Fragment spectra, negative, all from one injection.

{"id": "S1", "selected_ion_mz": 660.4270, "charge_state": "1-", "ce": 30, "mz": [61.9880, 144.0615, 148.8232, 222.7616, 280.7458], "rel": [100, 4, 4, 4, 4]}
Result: Formula candidates: C41H58NO6- (56% of fragment height). Observed at 792 s.

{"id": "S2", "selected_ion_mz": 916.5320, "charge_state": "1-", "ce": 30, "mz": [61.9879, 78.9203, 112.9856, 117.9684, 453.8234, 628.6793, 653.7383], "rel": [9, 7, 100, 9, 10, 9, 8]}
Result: Tentative composition C48H80NNaO12P-. Another ion of the same compound would help confirm this. (p = 0.60). Observed at 832 s.
Peak assignments: 112.9856: C2H2NaO4-

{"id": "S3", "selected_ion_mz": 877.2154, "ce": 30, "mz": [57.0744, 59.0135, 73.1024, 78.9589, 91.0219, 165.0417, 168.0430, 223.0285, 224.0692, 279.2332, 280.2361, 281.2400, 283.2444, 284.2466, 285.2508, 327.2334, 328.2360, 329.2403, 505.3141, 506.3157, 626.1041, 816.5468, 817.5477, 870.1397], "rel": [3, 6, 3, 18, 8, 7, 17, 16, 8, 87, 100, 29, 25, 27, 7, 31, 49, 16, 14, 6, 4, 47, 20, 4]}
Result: No annotation. The spectrum may be mixed. Observed at 850 s.

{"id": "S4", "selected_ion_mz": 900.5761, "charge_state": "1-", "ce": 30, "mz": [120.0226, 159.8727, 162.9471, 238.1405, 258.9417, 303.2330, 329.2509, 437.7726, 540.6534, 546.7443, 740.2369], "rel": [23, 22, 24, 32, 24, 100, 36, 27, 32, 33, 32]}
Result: C51H83NO10P-; most likely C50H82NO8P as [M+HCOO]-. No structure assigned. Much of the strong signal is not assigned to this ion. Observed at 869 s.

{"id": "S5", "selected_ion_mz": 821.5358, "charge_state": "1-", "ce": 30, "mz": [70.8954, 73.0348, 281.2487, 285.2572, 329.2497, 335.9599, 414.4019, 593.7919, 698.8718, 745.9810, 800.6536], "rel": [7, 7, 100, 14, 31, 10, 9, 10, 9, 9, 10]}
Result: Tentative composition C46H78O10P-. Class: Glycerophospholipids. This scan alone may not settle the call. (p = 0.81). Observed at 869 s.
Peak assignments: 281.2487: C18H33O2-

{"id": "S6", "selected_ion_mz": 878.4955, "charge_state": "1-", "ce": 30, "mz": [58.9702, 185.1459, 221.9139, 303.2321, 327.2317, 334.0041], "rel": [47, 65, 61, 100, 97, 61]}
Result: Tentatively the lipid PE 42:10 (C47H74NO8P, [M-H+HCOONa]-). Another ion of the same compound would help confirm this. (p = 0.56). Observed at 871 s.
Peak assignments: 303.2321: C20H31O2-

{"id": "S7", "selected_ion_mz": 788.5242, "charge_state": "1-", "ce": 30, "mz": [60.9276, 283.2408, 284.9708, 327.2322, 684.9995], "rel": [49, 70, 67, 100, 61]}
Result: Tentative composition C45H75NO8P-. Observed at 887 s.

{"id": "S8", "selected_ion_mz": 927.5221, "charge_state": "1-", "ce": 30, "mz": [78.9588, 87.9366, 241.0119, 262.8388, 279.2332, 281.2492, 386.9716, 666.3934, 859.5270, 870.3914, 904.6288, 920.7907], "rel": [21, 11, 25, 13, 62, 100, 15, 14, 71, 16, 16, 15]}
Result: Probably PI 36:3, C45H81O13P, as [M-H+HCOONa]-. Another ion of the same compound would help confirm this. (p = 0.78). Observed at 892 s.
Peak assignments: 78.9588: O3P-; 279.2332: C18H31O2-; 281.2492: C18H33O2-

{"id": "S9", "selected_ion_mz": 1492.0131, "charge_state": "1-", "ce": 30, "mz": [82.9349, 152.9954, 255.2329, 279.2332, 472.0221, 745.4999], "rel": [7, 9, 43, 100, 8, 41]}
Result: Tentative composition C80H149O20P2-. Observed at 928 s.
Peak assignments: 152.9954: C3H6O5P-; 255.2329: C16H31O2-; 279.2332: C18H31O2-

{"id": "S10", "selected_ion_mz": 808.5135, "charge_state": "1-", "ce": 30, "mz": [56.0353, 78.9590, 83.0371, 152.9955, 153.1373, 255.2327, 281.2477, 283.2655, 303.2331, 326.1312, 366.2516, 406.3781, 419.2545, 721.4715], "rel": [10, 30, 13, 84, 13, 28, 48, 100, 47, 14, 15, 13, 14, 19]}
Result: The ion is C44H75NO10P-. Class: Glycerophospholipids. (p = 0.99). Observed at 937 s.
Peak assignments: 78.9590: O3P-; 152.9955: C3H6O5P-; 255.2327: C16H31O2-; 281.2477: C18H33O2-; 303.2331: C20H31O2-

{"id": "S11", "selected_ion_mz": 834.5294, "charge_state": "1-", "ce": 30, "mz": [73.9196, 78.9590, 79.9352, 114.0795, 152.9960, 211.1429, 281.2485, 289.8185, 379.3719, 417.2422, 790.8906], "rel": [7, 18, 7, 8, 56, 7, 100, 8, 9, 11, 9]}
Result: Tentative composition C46H77NO10P-. Class: Glycerophospholipids. (p = 0.90). Observed at 947 s.
Peak assignments: 78.9590: O3P-; 152.9960: C3H6O5P-; 281.2485: C18H33O2-

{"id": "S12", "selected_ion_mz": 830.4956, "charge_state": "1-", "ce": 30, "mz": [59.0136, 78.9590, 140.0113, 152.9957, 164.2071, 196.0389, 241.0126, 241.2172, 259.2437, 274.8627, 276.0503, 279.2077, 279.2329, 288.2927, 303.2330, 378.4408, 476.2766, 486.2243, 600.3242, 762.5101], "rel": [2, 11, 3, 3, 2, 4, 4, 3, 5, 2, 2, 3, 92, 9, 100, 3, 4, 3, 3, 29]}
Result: Probably PS 38:5, C44H76NO10P, as [M+Na-2H]-. Another ion of the same compound would help confirm this. (p = 0.81). Observed at 948 s.
Peak assignments: 78.9590: O3P-; 196.0389: C5H11NO5P-; 259.2437: C19H31-; 279.2329: C18H31O2-; 303.2330: C20H31O2-; 476.2766: C21H44NNaO7P-

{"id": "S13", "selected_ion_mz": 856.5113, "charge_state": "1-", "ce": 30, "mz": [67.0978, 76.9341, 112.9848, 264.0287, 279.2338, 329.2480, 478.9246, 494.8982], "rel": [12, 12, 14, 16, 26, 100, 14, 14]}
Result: Probably PE 40:7, C45H76NO8P, as [M-H+HCOONa]-. Another ion of the same compound would help confirm this. (p = 0.71). Observed at 949 s.
Peak assignments: 112.9848: C2H2NaO4-; 279.2338: C18H31O2-; 329.2480: C22H33O2-

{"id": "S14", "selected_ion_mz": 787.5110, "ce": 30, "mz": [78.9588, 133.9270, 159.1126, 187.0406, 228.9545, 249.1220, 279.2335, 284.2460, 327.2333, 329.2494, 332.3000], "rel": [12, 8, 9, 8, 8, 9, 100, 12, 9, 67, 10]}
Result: [M-H]- of PE 40:8, C45H74NO8P. The selected precursor is its M+1 isotope peak. (p = 0.92). Observed at 955 s.

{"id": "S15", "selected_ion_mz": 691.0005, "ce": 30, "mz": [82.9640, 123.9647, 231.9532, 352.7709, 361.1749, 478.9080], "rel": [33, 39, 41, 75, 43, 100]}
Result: Likely inorganic or metal-containing ion. (p = 0.65). Observed at 956 s.

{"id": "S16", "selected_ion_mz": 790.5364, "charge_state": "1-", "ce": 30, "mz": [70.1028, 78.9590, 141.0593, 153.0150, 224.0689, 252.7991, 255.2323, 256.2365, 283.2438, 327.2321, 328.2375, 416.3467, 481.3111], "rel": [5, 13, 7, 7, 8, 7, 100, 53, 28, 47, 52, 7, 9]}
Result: Tentative composition C45H77NO8P-. Another ion of the same compound would help confirm this. (p = 0.72). Observed at 960 s.
Peak assignments: 78.9590: O3P-; 224.0689: C7H15NO5P-; 255.2323: C16H31O2-; 283.2438: C21H31-; 327.2321: C22H31O2-

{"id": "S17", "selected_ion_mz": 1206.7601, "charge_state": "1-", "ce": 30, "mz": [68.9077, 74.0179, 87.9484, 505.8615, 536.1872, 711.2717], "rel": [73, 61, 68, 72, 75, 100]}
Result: Tentative composition C61H109N2O21-. The selected precursor is its M+1 isotope peak. Observed at 962 s.

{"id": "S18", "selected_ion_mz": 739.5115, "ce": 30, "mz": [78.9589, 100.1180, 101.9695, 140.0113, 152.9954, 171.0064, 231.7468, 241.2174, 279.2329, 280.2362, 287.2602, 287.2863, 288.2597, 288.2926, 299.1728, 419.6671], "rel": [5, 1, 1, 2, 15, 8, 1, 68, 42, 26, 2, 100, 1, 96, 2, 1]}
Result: [M-H]- of PE 36:4, C41H74NO8P. The selected precursor is its M+1 isotope peak. (p = 0.91) The spectrum may be mixed. Observed at 964 s.

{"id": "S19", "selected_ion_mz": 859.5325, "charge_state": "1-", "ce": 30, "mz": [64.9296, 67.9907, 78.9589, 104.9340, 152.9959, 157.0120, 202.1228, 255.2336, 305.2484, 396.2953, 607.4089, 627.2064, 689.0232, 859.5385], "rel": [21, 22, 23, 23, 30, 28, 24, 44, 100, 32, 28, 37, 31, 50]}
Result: The ion is C45H80O13P-. Class: Glycerophospholipids. This scan alone may not settle the call. (p = 0.98). Observed at 969 s.
Peak assignments: 67.9907: C3O2-•; 78.9589: O3P-; 152.9959: C3H6O5P-; 255.2336: C16H31O2-; 305.2484: C20H33O2-; 859.5385: C45H80O13P- precursor

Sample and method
Instrument: Thermo Q Exactive Orbitrap
This injection: method: negative mode; run type: pooled QC; treatment: High Fat Diet; genotype: WT; sample source: Heart; material: Heart
Data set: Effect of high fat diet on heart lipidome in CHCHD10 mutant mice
